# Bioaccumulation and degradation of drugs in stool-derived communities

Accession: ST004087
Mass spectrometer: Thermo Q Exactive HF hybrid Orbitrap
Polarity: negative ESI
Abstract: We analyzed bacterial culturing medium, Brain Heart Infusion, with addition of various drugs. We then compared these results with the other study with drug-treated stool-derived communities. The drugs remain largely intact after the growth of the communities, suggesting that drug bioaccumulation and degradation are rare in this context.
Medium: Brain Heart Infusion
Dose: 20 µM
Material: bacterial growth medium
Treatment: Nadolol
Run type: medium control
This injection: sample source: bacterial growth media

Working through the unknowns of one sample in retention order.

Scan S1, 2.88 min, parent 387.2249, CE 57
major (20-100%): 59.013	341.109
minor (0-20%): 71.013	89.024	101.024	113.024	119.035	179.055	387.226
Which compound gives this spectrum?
Probably not a sample metabolite as such: magnesium adduct ion, MgC15H38NO6Cl-. Confidence 0.51. The spectrum may be mixed.

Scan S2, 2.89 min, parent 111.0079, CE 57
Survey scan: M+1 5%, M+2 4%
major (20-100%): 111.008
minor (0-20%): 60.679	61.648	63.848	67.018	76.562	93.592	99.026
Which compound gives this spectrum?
Ion C5H3O3-, likely [M-H]- of C5H4O3; structure open.

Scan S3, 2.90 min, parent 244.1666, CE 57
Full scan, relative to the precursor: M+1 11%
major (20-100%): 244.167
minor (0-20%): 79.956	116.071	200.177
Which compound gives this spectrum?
Ion C11H22N3O3-, likely [M-H]- of C11H23N3O3; structure open. Likely class: Carboxylic acids and derivatives. Confidence 0.82.
Structure candidates for C11H23N3O3 [M-H]-, most likely first: Lysylvaline, CC(C)C(NC(=O)C(N)CCCCN)C(=O)O, p=0.21; Valyllysine, CC(C)C(N)C(=O)NC(CCCCN)C(=O)O, p=0.03; something else, p=0.76
Peaks: m/z 244.167 C11H22N3O3- precursor; m/z 200.177 C10H22N3O-; m/z 116.071 C5H10NO2-

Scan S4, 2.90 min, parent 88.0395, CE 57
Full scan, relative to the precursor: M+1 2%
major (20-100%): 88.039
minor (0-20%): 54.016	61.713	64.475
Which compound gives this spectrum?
Ion formula probably C3H6NO2-. May be an in-source fragment.

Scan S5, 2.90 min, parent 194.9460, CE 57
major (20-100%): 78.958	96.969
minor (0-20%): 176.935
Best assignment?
Reads as inorganic or metal-containing ion. Confidence 0.80.

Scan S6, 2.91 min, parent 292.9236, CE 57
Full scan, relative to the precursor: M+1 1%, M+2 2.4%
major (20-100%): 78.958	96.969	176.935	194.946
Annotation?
Reads as inorganic or metal-containing ion. Confidence 0.80.

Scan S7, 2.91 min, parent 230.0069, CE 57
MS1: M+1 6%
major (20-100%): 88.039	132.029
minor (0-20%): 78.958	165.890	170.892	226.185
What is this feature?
Ion C4H9NO8P-, likely [M-H]- of C4H10NO8P; structure open. Likely class: Carboxylic acids and derivatives. Confidence 0.86.
Structure candidates for C4H10NO8P [M-H]-, most likely first: 2-amino-3,4-dihydroxy-4-phosphonooxybutanoic acid, NC(C(=O)O)C(O)C(O)OP(=O)(O)O, p=0.28; NC(CC(O)(O)OP(=O)(O)O)C(=O)O (in silico), p=0.08; something else, p=0.64
Peaks: m/z 132.029 C4H6NO4-; m/z 88.039 C3H6NO2-; m/z 78.958 O3P-

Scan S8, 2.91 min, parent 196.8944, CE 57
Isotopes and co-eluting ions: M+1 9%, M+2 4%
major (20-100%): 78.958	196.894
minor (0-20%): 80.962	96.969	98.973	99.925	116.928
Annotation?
Reads as inorganic or metal-containing ion. Confidence 0.80.

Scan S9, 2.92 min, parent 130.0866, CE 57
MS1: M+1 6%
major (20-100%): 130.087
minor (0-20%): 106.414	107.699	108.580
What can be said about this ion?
Ion formula probably C6H12NO2-. A better scan would help confirm this.

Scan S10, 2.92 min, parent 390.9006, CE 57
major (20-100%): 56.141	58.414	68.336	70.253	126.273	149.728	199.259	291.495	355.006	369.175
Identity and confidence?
Reads as inorganic or metal-containing ion. A better scan would help confirm this. Confidence 0.78.

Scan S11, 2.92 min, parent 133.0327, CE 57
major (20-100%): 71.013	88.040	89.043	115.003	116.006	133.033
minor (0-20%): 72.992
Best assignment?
[M-H]- of C4H7NO4; best candidate, uncertain: Aspartic acid, NC(CC(=O)O)C(=O)O. Likely class: Carboxylic acids and derivatives. What was isolated is the M+1 isotope of that ion. Confidence 0.51. The spectrum may be mixed.

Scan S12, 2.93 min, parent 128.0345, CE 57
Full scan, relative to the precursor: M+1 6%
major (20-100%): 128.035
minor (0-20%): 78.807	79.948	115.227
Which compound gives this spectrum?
The ion is C5H6NO3-. May be an in-source fragment.

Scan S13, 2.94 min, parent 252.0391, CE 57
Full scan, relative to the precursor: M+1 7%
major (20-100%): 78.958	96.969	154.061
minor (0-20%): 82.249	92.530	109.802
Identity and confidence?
Ion formula probably C6H11N3O6P-. Likely class: Carboxylic acids and derivatives. Confidence 0.82.
Peaks: m/z 154.061 C6H8N3O2-; m/z 96.969 H2O4P-; m/z 78.958 O3P-

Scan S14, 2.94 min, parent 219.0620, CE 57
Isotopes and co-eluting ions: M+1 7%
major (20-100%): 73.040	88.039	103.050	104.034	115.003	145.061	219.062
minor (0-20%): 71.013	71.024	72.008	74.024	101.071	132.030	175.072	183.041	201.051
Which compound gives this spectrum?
[M-H]- of C7H12N2O6; a weak lead is H-ser-asp-oh, NC(CO)C(=O)NC(CC(=O)O)C(=O)O or something close to it. Likely class: Carboxylic acids and derivatives. Confidence 0.63.
Structure candidates for C7H12N2O6 [M-H]-, most likely first: H-ser-asp-oh, NC(CO)C(=O)NC(CC(=O)O)C(=O)O, p=0.63; something else, p=0.37
Peaks: m/z 219.062 C7H11N2O6- precursor; m/z 201.051 C7H9N2O5-; m/z 183.041 C7H7N2O4-; m/z 175.072 C6H11N2O4-; m/z 145.061 C5H9N2O3-; m/z 132.030 C4H6NO4-; m/z 115.003 C4H3O4-; m/z 104.034 C3H6NO3-; m/z 103.050 C3H7N2O2-; m/z 101.071 C4H9N2O-; m/z 88.039 C3H6NO2-; m/z 74.024 C2H4NO2-; m/z 73.040 C2H5N2O-; m/z 72.008 C2H2NO2-; m/z 71.024 C2H3N2O-; m/z 71.013 C3H3O2-

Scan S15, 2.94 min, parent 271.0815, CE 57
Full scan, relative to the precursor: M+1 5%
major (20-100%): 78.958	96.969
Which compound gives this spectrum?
Ranked ion formulas (unconfirmed): C6H16N4O6P-, score 0.21. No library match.

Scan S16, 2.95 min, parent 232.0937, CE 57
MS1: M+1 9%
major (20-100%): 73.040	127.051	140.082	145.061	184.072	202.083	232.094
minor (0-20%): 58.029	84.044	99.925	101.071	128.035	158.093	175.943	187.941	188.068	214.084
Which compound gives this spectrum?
[M-H]- of C8H15N3O5; a weak lead is Ser-Gln, NC(=O)CCC(NC(=O)C(N)CO)C(=O)O or something close to it. Likely class: Carboxylic acids and derivatives. Confidence 0.70.
Structure candidates for C8H15N3O5 [M-H]-, most likely first: Ser-Gln, NC(=O)CCC(NC(=O)C(N)CO)C(=O)O, p=0.70; something else, p=0.30
Peaks: m/z 232.094 C8H14N3O5- precursor; m/z 214.084 C8H12N3O4-; m/z 202.083 C7H12N3O4-; m/z 184.072 C7H10N3O3-; m/z 158.093 C6H12N3O2-; m/z 145.061 C5H9N2O3-; m/z 140.082 C6H10N3O-; m/z 128.035 C5H6NO3-; m/z 127.051 C5H7N2O2-; m/z 101.071 C4H9N2O-; m/z 84.044 C4H6NO-; m/z 73.040 C2H5N2O-; m/z 58.029 C2H4NO-

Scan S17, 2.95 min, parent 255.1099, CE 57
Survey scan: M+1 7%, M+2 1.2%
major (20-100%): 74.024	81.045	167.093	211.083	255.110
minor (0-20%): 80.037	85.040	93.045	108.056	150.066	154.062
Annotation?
[M-H]- of C10H16N4O4; probably Histidylthreonine, CC(O)C(NC(=O)C(N)Cc1c[nH]cn1)C(=O)O or a near isomer. Likely class: Carboxylic acids and derivatives. Confidence 0.71.
Structure candidates for C10H16N4O4 [M-H]-, most likely first: Histidylthreonine, CC(O)C(NC(=O)C(N)Cc1c[nH]cn1)C(=O)O, p=0.71; something else, p=0.29
Peaks: m/z 255.110 C10H15N4O4- precursor; m/z 211.083 C8H11N4O3-; m/z 167.093 C7H11N4O-; m/z 154.062 C6H8N3O2-; m/z 150.066 C7H8N3O-; m/z 108.056 C5H6N3-; m/z 93.045 C5H5N2-; m/z 85.040 C3H5N2O-; m/z 81.045 C4H5N2-; m/z 74.024 C2H4NO2-

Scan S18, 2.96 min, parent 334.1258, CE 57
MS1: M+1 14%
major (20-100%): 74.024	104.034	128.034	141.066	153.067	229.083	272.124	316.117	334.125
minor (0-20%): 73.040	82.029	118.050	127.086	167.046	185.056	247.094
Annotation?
[M-H]- of C12H21N3O8; a weak lead is Thr-Glu-Ser, CC(O)C(N)C(=O)NC(CCC(=O)O)C(=O)NC(CO)C(=O)O or something close to it. Likely class: Polypeptides. Confidence 0.59.
Structure candidates for C12H21N3O8 [M-H]-, most likely first: Thr-Glu-Ser, CC(O)C(N)C(=O)NC(CCC(=O)O)C(=O)NC(CO)C(=O)O, p=0.59; something else, p=0.41
Peaks: m/z 334.125 C12H20N3O8- precursor; m/z 272.124 C11H18N3O5-; m/z 229.083 C9H13N2O5-; m/z 185.056 C7H9N2O4-; m/z 167.046 C7H7N2O3-; m/z 153.067 C7H9N2O2-; m/z 141.066 C6H9N2O2-; m/z 128.034 C5H6NO3-; m/z 127.086 C6H11N2O-; m/z 118.050 C4H8NO3-; m/z 104.034 C3H6NO3-; m/z 82.029 C4H4NO-; m/z 74.024 C2H4NO2-; m/z 73.040 C2H5N2O-

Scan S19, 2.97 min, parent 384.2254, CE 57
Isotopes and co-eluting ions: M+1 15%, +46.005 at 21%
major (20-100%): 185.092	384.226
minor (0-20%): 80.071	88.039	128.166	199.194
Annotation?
Ion C17H30N5O5-, likely [M-H]- of C17H31N5O5; structure open. Likely class: Polypeptides. A better scan would help confirm this. Confidence 0.89.
Structure candidates for C17H31N5O5 [M-H]-, most likely first: CC(NC(=O)C1CCCN1C(=O)C(C)NC(=O)C(N)CCCCN)C(=O)O (in silico), p=0.09; CC(N)C(=O)NC(CCCCN)C(=O)N1CCCC1C(=O)NC(C)C(=O)O (in silico), p=0.03; something else, p=0.88
Peaks: m/z 384.226 C17H30N5O5- precursor; m/z 185.092 C8H13N2O3-; m/z 88.039 C3H6NO2-
